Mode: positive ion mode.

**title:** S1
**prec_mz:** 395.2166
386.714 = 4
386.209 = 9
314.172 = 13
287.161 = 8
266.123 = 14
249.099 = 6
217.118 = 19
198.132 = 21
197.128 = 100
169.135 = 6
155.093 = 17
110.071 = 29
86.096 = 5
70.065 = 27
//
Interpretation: Fragments with one fitting formula: 86.096 C5H12N+, 70.065 C4H8N+. Observed at 1.6 min.

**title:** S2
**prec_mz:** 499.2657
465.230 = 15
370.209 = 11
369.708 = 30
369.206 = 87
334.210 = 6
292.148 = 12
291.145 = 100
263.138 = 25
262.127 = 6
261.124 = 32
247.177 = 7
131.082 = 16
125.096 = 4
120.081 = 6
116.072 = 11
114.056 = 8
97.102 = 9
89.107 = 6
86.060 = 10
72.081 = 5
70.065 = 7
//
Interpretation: Fragments with one fitting formula: 120.081 C8H10N+, 97.102 C7H13+, 89.107 C4H13N2+, 86.060 C4H8NO+, 72.081 C4H10N+, 70.065 C4H8N+. Observed at 1.8 min.

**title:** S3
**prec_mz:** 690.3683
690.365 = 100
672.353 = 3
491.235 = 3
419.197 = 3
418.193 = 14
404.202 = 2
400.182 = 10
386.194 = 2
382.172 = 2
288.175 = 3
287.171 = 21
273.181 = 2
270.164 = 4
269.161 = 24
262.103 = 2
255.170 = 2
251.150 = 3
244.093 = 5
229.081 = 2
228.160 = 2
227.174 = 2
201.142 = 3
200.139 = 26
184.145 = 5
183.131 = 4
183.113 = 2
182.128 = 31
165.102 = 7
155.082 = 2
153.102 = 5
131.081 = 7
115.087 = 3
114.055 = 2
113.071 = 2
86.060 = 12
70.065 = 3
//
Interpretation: Fragments with one fitting formula: 131.081 C5H11N2O2+, 115.087 C5H11N2O+, 114.055 C5H8NO2+, 113.071 C5H9N2O+, 86.060 C4H8NO+, 70.065 C4H8N+. Observed at 1.9 min.

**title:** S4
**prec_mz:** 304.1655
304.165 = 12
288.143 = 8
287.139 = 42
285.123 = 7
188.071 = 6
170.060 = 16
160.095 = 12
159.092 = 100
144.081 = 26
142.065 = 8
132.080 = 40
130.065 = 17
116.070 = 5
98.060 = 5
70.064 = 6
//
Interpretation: [M+H]+ of C16H21N3O3; probably tryptophylvaline, CC(C)C(NC(=O)C(N)Cc1c[nH]c2ccccc12)C(=O)O or a near isomer. Confidence 0.73. Observed at 2.1 min.
Peaks:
304.165 = C16H22N3O3+ (precursor)
287.139 = C16H19N2O3+ loss of NH3
188.071 = C11H10NO2+ loss of C5H12N2O
170.060 = C11H8NO+ loss of C5H14N2O2
159.092 = C10H11N2+ loss of C6H11NO3
144.081 = C10H10N+ loss of C6H12N2O3
142.065 = C10H8N+ loss of C6H14N2O3
132.080 = C9H10N+ loss of C7H12N2O3
130.065 = C9H8N+ loss of C7H14N2O3
116.070 = C5H10NO2+ loss of C11H12N2O
98.060 = C5H8NO+
70.064 = C4H8N+
Candidates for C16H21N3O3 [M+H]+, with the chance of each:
tryptophylvaline, CC(C)C(NC(=O)C(N)Cc1c[nH]c2ccccc12)C(=O)O, p=73%
not listed, p=27%

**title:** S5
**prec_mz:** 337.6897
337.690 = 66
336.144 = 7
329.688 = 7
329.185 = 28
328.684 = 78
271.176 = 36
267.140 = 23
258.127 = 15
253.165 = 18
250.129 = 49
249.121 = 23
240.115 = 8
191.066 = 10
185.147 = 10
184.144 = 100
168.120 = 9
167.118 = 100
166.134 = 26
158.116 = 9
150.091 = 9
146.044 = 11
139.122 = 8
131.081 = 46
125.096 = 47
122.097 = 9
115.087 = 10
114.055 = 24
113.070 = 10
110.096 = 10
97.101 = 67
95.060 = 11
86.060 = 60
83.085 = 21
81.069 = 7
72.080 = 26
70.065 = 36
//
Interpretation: Fragments with one fitting formula: 131.081 C5H11N2O2+, 122.097 C8H12N+, 115.087 C5H11N2O+, 114.055 C5H8NO2+, 113.070 C5H9N2O+, 110.096 C7H12N+, 97.101 C7H13+, 95.060 C5H7N2+, 86.060 C4H8NO+, 83.085 C6H11+, 81.069 C6H9+, 72.080 C4H10N+, 70.065 C4H8N+. Observed at 2.3 min.

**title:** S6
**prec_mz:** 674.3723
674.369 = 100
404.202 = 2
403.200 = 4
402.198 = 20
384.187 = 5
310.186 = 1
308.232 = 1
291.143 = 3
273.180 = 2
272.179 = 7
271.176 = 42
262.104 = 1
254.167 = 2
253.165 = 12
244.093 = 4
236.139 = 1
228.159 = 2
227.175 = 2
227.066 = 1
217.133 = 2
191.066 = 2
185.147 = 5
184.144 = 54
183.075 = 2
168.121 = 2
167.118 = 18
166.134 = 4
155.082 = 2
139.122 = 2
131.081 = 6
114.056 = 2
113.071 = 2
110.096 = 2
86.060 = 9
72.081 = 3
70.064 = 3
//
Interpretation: Fragments with one fitting formula: 131.081 C5H11N2O2+, 86.060 C4H8NO+, 70.064 C4H8N+. Observed at 2.3 min.

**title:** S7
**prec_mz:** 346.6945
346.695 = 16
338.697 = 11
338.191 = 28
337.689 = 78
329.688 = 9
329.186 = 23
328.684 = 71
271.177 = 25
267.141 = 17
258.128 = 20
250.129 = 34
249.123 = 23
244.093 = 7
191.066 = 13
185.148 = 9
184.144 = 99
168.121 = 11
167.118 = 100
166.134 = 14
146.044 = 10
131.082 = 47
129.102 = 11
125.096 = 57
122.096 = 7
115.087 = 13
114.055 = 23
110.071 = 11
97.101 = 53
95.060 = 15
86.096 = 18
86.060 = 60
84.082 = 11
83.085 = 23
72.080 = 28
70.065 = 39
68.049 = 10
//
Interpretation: Neutral losses: H2O to 328.684. Fragments with one fitting formula: 122.096 C8H12N+, 115.087 C5H11N2O+, 114.055 C5H8NO2+, 97.101 C7H13+, 95.060 C5H7N2+, 86.096 C5H12N+, 86.060 C4H8NO+, 84.082 C5H10N+, 83.085 C6H11+, 72.080 C4H10N+, 70.065 C4H8N+, 68.049 C4H6N+. Observed at 2.3 min.

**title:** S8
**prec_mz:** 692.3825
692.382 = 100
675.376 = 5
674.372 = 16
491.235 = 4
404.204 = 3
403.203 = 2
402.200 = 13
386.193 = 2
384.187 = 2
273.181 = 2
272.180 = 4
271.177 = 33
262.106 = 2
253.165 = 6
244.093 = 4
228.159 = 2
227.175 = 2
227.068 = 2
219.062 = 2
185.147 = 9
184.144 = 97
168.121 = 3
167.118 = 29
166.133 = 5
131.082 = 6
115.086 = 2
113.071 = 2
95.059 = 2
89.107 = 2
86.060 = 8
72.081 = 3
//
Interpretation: Neutral losses: H2O to 674.372. Fragments with one fitting formula: 167.118 C9H15N2O+, 86.060 C4H8NO+. Ranked ion formulas (unconfirmed): C29H54N7O12+ (score 0.11, explains 92%). Observed at 2.4 min.

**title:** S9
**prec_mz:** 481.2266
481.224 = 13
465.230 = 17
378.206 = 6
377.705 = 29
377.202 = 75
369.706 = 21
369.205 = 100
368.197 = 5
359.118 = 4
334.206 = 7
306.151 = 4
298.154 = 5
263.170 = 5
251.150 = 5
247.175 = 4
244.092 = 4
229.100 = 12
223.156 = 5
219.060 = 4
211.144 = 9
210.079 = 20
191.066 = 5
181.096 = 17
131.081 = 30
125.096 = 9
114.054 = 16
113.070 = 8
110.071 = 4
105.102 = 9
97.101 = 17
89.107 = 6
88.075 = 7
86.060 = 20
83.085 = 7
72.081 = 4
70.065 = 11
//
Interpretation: Fragments with one fitting formula: 131.081 C5H11N2O2+, 114.054 C5H8NO2+, 113.070 C5H9N2O+, 105.102 C4H13N2O+, 97.101 C7H13+, 89.107 C4H13N2+, 88.075 C4H10NO+, 86.060 C4H8NO+, 83.085 C6H11+, 70.065 C4H8N+. Observed at 2.6 min.

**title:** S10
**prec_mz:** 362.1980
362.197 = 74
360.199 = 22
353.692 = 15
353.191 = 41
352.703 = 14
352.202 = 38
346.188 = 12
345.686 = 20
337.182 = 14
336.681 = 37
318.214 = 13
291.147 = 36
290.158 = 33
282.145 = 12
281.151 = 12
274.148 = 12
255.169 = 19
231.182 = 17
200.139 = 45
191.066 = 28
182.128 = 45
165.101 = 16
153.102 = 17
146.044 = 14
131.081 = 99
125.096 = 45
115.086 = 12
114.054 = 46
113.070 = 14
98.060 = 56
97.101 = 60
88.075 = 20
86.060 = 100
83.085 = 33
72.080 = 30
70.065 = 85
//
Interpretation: Fragments with one fitting formula: 131.081 C5H11N2O2+, 115.086 C5H11N2O+, 114.054 C5H8NO2+, 113.070 C5H9N2O+, 97.101 C7H13+, 88.075 C4H10NO+, 86.060 C4H8NO+, 83.085 C6H11+, 72.080 C4H10N+, 70.065 C4H8N+. Observed at 2.8 min.

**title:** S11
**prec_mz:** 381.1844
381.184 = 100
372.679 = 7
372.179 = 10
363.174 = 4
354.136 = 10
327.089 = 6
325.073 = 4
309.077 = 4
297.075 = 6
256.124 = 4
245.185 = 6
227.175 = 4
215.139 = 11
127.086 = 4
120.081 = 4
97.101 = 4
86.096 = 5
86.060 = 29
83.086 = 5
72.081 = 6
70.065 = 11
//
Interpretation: Neutral losses: H2O to 363.174. Fragments with one fitting formula: 120.081 C8H10N+, 97.101 C7H13+, 86.096 C5H12N+, 86.060 C4H8NO+, 83.086 C6H11+, 72.081 C4H10N+, 70.065 C4H8N+. Ranked ion formulas (unconfirmed): C19H29N2O4S+ (score 0.31, explains 65%). Observed at 2.8 min.

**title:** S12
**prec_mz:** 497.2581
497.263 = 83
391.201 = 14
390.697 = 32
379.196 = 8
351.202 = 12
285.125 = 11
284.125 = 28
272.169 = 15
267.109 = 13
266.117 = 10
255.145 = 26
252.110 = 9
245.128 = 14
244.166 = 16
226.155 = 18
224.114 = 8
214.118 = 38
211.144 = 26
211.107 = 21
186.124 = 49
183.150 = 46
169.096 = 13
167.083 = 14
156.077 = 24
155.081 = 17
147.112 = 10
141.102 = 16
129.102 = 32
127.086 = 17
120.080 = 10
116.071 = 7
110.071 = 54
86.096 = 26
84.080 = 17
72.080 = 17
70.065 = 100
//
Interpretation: Neutral losses: C6H10O4 to 351.202. Fragments with one fitting formula: 147.112 C6H15N2O2+, 120.080 C8H10N+, 116.071 C5H10NO2+, 86.096 C5H12N+, 84.080 C5H10N+, 72.080 C4H10N+, 70.065 C4H8N+. Observed at 3.3 min.

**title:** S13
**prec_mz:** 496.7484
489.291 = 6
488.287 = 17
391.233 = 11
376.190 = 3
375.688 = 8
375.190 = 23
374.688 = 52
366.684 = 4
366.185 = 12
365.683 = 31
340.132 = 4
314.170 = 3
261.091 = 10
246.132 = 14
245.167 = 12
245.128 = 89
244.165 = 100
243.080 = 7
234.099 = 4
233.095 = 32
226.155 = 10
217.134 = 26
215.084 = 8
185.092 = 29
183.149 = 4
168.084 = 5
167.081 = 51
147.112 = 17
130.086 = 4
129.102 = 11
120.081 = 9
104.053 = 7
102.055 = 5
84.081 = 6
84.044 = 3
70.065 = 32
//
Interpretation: Fragments with one fitting formula: 147.112 C6H15N2O2+, 120.081 C8H10N+, 84.081 C5H10N+, 70.065 C4H8N+. Observed at 3.6 min.

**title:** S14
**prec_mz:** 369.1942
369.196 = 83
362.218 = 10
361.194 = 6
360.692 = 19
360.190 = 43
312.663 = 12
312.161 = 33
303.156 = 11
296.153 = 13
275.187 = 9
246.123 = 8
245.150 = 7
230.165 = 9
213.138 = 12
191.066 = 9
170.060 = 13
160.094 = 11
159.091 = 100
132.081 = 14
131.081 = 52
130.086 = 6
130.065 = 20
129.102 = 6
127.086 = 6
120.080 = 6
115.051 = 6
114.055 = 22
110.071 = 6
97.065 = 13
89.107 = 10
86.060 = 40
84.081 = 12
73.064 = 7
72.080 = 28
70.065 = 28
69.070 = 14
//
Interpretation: Fragments with one fitting formula: 159.091 C10H11N2+, 132.081 C9H10N+, 131.081 C5H11N2O2+, 130.065 C9H8N+, 120.080 C8H10N+, 114.055 C5H8NO2+, 89.107 C4H13N2+, 86.060 C4H8NO+, 84.081 C5H10N+, 72.080 C4H10N+, 70.065 C4H8N+, 69.070 C5H9+. Observed at 3.7 min.

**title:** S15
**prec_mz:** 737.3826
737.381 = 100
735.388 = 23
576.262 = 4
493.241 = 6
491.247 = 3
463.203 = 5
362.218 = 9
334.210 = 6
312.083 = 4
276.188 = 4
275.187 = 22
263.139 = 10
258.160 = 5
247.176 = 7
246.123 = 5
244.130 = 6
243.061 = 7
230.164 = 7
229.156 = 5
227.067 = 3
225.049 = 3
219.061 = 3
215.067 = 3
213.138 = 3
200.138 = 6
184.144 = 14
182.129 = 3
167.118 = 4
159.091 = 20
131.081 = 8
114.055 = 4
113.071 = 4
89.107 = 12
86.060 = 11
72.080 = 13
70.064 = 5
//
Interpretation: Fragments with one fitting formula: 167.118 C9H15N2O+, 159.091 C10H11N2+, 114.055 C5H8NO2+, 113.071 C5H9N2O+, 89.107 C4H13N2+, 86.060 C4H8NO+, 72.080 C4H10N+, 70.064 C4H8N+. Observed at 3.7 min.

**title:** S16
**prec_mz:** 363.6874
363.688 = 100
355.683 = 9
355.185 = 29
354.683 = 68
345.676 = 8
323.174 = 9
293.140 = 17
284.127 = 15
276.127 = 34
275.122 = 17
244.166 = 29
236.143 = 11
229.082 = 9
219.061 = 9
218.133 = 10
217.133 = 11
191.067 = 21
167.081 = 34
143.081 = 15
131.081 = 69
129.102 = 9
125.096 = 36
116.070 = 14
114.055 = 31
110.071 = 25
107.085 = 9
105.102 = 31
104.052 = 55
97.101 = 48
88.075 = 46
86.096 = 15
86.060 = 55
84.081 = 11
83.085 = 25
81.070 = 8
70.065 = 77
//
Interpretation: Neutral losses: H2O to 345.676. Fragments with one fitting formula: 131.081 C5H11N2O2+, 116.070 C5H10NO2+, 114.055 C5H8NO2+, 107.085 C8H11+, 105.102 C4H13N2O+, 97.101 C7H13+, 88.075 C4H10NO+, 86.096 C5H12N+, 86.060 C4H8NO+, 84.081 C5H10N+, 83.085 C6H11+, 81.070 C6H9+, 70.065 C4H8N+. Observed at 3.8 min.

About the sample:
Organism or sample type: Burkholderia
Instrument: impact
Preparation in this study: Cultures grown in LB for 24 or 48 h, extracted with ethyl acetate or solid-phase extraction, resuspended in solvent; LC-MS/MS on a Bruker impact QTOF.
Time: 48 h
Medium: LB
Extract: solid-phase extraction
Study: Burkholderia trimethoprim LB
Repository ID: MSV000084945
